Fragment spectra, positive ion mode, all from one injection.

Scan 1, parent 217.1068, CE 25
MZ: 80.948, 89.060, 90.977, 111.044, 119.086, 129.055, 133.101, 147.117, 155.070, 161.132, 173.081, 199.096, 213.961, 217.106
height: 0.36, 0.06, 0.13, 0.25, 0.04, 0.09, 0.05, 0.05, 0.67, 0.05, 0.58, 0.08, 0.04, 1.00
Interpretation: Precursor loses H2O to 199.096. Main product ions: 173.081 C8H13O4+, 155.070 C8H11O3+, 111.044 C6H7O2+. Likely formula C10H16O5 ([M+H]+, ion C10H17O5+). It comes off at 3.1 min.
Ranked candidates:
  Lactone G (AA-DEG), O=C1CCCCC(=O)OCCOCCO1 as [M+H]+ (29%)
  bis(2-hydroxyethyl) hexanedioate, O=C(CCCCC(=O)OCCO)OCCO as [M+H-H2O]+ (5%)
  none of these (66%)

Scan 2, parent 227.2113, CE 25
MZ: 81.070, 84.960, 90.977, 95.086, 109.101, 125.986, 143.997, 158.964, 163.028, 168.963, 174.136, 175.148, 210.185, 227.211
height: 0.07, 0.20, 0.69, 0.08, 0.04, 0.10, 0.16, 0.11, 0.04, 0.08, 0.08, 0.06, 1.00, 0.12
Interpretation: Precursor loses NH3 to 210.185. Assigned ions: 210.185 C13H24NO+, 109.101 C8H13+, 95.086 C7H11+, 81.070 C6H9+. Likely formula C13H26N2O ([M+H]+, ion C13H27N2O+). The spectrum may be mixed. It comes off at 3.2 min.

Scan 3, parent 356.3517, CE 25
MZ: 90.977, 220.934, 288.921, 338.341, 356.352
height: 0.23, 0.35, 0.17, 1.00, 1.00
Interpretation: Precursor loses H2O to 338.341. Likely formula C22H45NO2 ([M+H]+, ion C22H46NO2+). It comes off at 3.2 min.

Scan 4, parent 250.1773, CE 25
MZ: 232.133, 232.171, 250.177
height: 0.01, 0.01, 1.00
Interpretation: The ion is C13H25NNaO2+. This ion alone may not settle the call. It comes off at 3.2 min.

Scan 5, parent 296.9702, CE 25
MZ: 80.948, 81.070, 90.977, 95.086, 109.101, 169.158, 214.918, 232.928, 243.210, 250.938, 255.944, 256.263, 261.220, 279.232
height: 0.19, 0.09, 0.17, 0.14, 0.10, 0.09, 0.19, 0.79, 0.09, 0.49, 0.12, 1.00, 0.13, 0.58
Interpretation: Small ions: 95.086 C7H11+, 81.070 C6H9+. No confident formula. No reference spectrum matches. The spectrum may be mixed. It comes off at 3.2 min.

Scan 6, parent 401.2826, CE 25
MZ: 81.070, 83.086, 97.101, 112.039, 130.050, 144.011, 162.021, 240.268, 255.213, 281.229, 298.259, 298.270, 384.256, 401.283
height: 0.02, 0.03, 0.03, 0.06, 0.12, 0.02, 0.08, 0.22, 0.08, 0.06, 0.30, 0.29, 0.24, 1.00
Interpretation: Precursor loses NH3 to 384.256. Peaks explained: 384.256 C21H38NO3S+, 240.268 C16H34N+, 130.050 C5H8NO3+. Likely formula C21H40N2O3S ([M+H]+, ion C21H41N2O3S+). It comes off at 3.2 min.
Ranked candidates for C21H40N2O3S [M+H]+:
  CCCCCCCCCCCCCCCC1NC(C(=O)NCC(=O)O)CS1 (in silico) (21%)
  none of these (79%)

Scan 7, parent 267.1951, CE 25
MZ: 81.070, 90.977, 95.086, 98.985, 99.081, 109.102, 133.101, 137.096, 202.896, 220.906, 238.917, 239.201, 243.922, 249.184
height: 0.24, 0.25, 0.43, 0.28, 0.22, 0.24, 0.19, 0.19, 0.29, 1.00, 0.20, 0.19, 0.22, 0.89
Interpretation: Precursor loses H2O to 249.184, CO to 239.201. Small ions: 137.096 C9H13O+, 133.101 C10H13+, 109.102 C8H13+, 99.081 C6H11O+, 95.086 C7H11+, 81.070 C6H9+. No confident formula. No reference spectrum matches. It comes off at 3.2 min.

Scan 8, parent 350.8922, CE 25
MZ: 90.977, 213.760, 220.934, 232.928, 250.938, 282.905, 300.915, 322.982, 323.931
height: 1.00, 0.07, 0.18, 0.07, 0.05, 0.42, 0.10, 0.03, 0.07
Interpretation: Reads as inorganic or metal-containing ion. It comes off at 3.2 min.

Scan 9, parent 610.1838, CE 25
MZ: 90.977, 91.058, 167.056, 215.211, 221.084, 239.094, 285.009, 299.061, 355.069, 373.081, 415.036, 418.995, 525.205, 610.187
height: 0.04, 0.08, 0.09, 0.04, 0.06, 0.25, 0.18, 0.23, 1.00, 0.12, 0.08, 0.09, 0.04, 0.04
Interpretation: Reads as siloxane background ion. It comes off at 3.2 min.

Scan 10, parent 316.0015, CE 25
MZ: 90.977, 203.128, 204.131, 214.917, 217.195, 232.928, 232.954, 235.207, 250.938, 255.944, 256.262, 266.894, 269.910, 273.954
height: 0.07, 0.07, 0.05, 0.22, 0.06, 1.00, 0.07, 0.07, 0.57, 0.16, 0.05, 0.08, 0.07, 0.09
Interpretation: Reads as inorganic or metal-containing ion. It comes off at 3.2 min.

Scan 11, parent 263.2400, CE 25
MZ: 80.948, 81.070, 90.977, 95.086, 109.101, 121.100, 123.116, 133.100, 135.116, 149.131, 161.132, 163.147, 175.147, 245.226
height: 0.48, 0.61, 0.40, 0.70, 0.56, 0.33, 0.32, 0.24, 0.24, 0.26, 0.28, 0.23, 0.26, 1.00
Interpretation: No confident formula. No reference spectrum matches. It comes off at 3.2 min.

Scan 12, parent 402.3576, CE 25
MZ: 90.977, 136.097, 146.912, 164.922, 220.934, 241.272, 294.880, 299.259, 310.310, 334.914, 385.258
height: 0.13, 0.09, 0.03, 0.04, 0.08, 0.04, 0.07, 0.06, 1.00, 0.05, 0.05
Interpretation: Small ions: 136.097 C5H14NO3+. Tentative formulas, best first: C23H48NO4+ 0.65. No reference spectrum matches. It comes off at 3.2 min.

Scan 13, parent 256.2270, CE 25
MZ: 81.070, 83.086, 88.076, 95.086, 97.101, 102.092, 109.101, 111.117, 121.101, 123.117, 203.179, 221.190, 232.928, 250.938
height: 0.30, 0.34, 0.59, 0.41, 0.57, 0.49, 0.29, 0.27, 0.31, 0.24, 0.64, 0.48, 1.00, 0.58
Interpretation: Precursor loses H2O + NH3 to 221.190. Assigned ions: 221.190 C15H25O+, 203.179 C15H23+, 97.101 C7H13+. The ion is C15H30NO2+. The spectrum may be mixed. It comes off at 3.2 min.

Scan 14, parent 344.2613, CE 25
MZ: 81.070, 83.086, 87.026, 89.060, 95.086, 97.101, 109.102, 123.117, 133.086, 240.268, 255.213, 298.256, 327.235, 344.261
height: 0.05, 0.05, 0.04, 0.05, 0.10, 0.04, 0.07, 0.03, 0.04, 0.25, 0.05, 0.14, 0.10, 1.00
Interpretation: Precursor loses NH3 to 327.235, CH2O2 to 298.256. Peaks explained: 298.256 C18H36NS+, 240.268 C16H34N+. Likely formula C19H37NO2S ([M+H]+, ion C19H38NO2S+). Likely class: Carboxylic acids and derivatives. It comes off at 3.3 min.
Ranked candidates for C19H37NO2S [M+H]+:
  CCCCCCCCCCCCCCCC1NC(C(=O)O)CS1 (in silico) (22%)
  none of these (78%)

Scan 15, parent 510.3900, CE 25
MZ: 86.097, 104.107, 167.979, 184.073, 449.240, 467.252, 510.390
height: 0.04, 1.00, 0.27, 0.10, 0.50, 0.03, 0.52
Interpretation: Peaks explained: 184.073 C5H15NO4P+, 104.107 C5H14NO+, 86.097 C5H12N+. A weak lead: LPC O-18:0, C26H56NO6P, [M+H]+. It comes off at 3.3 min.

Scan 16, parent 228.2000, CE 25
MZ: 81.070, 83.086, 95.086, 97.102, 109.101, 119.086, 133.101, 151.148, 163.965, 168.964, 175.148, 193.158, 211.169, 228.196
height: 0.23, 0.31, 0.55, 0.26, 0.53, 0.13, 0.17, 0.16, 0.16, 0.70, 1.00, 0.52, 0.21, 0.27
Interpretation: No confident formula. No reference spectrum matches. It comes off at 3.3 min.

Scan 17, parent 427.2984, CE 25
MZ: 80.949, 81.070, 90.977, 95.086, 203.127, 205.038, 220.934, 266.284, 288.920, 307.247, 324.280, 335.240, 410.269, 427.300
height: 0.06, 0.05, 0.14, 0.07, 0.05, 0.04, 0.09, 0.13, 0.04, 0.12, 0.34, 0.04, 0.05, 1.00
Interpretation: Small ions: 95.086 C7H11+, 81.070 C6H9+. No confident formula. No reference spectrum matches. The spectrum may be mixed. It comes off at 3.3 min.

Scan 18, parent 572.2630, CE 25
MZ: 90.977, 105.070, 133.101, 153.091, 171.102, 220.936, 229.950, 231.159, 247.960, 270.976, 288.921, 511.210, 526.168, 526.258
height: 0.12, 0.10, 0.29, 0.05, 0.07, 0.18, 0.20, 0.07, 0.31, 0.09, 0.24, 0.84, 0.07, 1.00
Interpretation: Precursor loses CH2O2 to 526.258. Small ions: 171.102 C9H15O3+, 133.101 C10H13+, 105.070 C8H9+. No confident formula. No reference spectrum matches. It comes off at 3.3 min.

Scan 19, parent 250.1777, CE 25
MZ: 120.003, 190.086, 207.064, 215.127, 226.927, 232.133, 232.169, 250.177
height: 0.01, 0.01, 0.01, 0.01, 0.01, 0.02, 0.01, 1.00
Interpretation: Best ion formula, uncertain: C13H25NNaO2+. This ion alone may not settle the call. It comes off at 3.3 min.

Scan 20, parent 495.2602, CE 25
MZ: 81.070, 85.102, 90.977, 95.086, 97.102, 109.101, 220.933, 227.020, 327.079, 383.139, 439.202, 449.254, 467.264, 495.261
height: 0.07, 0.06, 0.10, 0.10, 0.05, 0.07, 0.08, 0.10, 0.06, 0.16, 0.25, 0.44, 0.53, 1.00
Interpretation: Small ions: 109.101 C8H13+, 97.102 C7H13+, 95.086 C7H11+, 85.102 C6H13+, 81.070 C6H9+. No confident formula. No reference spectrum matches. It comes off at 3.3 min.

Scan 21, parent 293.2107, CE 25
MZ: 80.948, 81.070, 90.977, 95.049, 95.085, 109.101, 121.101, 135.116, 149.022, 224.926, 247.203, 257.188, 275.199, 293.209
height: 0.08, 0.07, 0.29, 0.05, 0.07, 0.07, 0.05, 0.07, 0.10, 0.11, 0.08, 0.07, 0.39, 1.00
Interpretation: Small ions: 109.101 C8H13+, 95.085 C7H11+, 95.049 C6H7O+, 81.070 C6H9+. No confident formula. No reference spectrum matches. It comes off at 3.3 min.

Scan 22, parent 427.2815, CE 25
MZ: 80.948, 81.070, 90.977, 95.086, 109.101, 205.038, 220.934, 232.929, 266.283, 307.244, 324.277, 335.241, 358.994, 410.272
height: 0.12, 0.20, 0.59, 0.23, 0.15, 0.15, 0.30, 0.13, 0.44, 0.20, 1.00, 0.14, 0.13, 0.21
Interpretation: Small ions: 109.101 C8H13+, 95.086 C7H11+, 81.070 C6H9+. No confident formula. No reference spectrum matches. It comes off at 3.3 min.

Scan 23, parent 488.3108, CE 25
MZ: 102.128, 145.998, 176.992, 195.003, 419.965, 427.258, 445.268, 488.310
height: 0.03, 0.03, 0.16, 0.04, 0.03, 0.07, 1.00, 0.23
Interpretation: Probably LPE O-18:1, C23H48NO6P, as [M+Na]+. It comes off at 3.4 min.

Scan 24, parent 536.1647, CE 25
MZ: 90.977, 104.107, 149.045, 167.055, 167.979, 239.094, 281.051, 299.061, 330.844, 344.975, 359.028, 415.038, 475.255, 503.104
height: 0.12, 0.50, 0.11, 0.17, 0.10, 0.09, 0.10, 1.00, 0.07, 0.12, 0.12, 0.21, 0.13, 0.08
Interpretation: Small ions: 149.045 C5H9O5+, 104.107 C5H14NO+. Often a marker: 104.107 (choline); isomers are possible. No confident formula. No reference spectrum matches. It comes off at 3.4 min.

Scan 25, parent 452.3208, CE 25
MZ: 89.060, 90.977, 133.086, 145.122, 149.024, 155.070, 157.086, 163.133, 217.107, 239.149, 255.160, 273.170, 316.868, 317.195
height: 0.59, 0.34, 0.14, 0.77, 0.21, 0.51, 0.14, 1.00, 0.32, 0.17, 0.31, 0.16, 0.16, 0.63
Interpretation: Likely Bis[2-(2-butoxyethoxy)ethyl] hexandioate, CCCCOCCOCCOC(=O)CCCCC(=O)OCCOCCOCCCC or a close isomer (C22H42O8, [M+NH4]+). It comes off at 3.4 min.
Ranked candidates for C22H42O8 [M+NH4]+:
  Bis[2-(2-butoxyethoxy)ethyl] hexandioate, CCCCOCCOCCOC(=O)CCCCC(=O)OCCOCCOCCCC (33%)
  bis[2-(2-butoxyethoxy)ethyl] 2-propylpropanedioate, CCCCOCCOCCOC(=O)C(CCC)C(=O)OCCOCCOCCCC (4%)
  bis[2-[2-(2-methylpropoxy)ethoxy]ethyl] hexanedioate, CC(C)COCCOCCOC(=O)CCCCC(=O)OCCOCCOCC(C)C (4%)
  bis[2-(2-butoxyethoxy)ethyl] 3-methylpentanedioate, CCCCOCCOCCOC(=O)CC(C)CC(=O)OCCOCCOCCCC (3%)
  none of these (56%)

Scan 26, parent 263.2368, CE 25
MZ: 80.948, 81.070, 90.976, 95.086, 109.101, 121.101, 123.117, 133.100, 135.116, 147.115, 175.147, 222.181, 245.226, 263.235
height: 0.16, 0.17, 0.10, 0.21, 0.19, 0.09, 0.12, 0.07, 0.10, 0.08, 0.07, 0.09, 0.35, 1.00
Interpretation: Small ions: 123.117 C9H15+, 121.101 C9H13+, 109.101 C8H13+, 95.086 C7H11+, 81.070 C6H9+. No confident formula. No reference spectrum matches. It comes off at 3.4 min.

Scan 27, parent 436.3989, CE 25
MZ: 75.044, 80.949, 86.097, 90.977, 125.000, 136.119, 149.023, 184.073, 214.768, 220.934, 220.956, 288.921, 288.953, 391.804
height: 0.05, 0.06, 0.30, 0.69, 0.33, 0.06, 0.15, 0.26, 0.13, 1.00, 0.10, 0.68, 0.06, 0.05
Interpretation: Best ion formula, uncertain: C24H54NO5+. This spectrum alone may not be enough to confirm it. It comes off at 3.4 min.

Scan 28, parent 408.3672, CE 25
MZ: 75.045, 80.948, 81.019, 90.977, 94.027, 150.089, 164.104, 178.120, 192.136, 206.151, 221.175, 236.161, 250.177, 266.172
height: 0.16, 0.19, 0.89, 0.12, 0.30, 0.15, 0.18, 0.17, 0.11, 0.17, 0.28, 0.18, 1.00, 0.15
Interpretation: Fragments: 221.175 C11H25O4+, 81.019 CH5O4+, 75.045 C3H7O2+. Likely formula C22H46O5 ([M+NH4]+, ion C22H50NO5+). The spectrum may be mixed. It comes off at 3.4 min.
Ranked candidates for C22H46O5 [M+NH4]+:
  2-[2-[2-(2-tetradecoxyethoxy)ethoxy]ethoxy]ethanol, CCCCCCCCCCCCCCOCCOCCOCCOCCO (41%)
  none of these (59%)

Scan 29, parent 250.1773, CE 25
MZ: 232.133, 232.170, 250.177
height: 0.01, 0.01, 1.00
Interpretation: The ion is C13H25NNaO2+. This ion alone may not settle the call. It comes off at 3.4 min.

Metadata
Organism or sample type: Homo sapiens
Mass spectrometer: ABI Sciex 6600 TripleTOF
Run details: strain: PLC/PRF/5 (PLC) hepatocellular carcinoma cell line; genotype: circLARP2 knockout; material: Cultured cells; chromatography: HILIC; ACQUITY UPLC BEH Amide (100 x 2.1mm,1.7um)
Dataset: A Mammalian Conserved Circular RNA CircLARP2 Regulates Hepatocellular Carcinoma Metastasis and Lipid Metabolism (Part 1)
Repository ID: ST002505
